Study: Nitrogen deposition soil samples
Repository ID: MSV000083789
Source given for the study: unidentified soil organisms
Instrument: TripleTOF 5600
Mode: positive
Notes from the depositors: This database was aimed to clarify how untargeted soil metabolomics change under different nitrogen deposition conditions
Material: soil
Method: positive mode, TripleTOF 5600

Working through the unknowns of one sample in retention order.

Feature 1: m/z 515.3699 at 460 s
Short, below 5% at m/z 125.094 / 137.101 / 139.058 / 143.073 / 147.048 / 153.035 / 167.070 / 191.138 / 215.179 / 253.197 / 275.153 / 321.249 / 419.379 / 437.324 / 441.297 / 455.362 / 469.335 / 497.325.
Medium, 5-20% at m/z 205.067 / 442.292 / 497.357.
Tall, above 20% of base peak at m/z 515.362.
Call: Losses from the precursor: H2O to 497.357, C6H6 to 437.324.

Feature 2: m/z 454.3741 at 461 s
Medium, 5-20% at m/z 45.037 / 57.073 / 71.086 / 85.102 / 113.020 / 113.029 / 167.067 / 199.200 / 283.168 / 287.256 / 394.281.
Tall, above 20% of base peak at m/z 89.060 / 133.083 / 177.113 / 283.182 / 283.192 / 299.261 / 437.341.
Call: Fragments with one fitting formula: 89.060 C4H9O2+, 85.102 C6H13+, 71.086 C5H11+.

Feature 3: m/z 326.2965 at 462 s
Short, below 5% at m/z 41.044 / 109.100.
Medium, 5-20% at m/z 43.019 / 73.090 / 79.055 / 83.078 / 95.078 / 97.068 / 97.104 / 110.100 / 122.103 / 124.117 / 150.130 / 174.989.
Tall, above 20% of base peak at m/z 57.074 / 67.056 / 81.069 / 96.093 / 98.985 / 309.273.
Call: Fragments with one fitting formula: 79.055 C6H7+, 43.019 C2H3O+.

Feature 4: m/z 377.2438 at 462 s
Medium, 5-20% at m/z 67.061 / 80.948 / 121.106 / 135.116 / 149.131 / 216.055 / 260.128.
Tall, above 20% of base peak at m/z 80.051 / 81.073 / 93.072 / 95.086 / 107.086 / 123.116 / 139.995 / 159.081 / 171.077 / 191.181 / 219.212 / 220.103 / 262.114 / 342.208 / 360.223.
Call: Best ion formula, uncertain: C21H33N2O4+.

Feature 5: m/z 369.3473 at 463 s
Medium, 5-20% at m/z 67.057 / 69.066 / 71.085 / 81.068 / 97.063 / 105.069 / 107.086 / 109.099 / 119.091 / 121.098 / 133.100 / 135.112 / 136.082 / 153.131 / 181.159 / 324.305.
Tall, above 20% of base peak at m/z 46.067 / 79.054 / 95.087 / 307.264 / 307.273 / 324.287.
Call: Best ion formula, uncertain: C22H45N2O2+. This ion alone may not settle the call.

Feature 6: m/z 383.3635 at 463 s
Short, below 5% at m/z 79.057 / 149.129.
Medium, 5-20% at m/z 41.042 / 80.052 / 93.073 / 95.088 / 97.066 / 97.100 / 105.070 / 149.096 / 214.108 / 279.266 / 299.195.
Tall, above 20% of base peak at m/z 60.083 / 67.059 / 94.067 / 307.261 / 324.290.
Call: Best ion formula, uncertain: C23H47N2O2+. This ion alone may not settle the call. Much of the strong signal is not assigned to this ion.

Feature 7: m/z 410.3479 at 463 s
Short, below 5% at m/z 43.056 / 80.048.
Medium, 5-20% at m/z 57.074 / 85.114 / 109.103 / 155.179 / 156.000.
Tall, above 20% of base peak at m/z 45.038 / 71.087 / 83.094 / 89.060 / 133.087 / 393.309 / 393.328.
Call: The ion is C21H48NO6+. This scan alone may not settle the call.

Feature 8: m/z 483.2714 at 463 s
Short, below 5% at m/z 71.091 / 135.115 / 151.112 / 163.145 / 219.133 / 286.247 / 391.135 / 447.260.
Medium, 5-20% at m/z 69.071 [C5H9+] / 104.105 / 161.058 / 184.076 / 247.048 / 293.121 / 382.188 / 393.108 / 451.144.
Tall, above 20% of base peak at m/z 311.259 [C19H35O3+].
Call: Ion C22H44O9P+, likely [M+H]+ of C22H43O9P; structure open. Class: Glycerophospholipids. This scan alone may not settle the call.
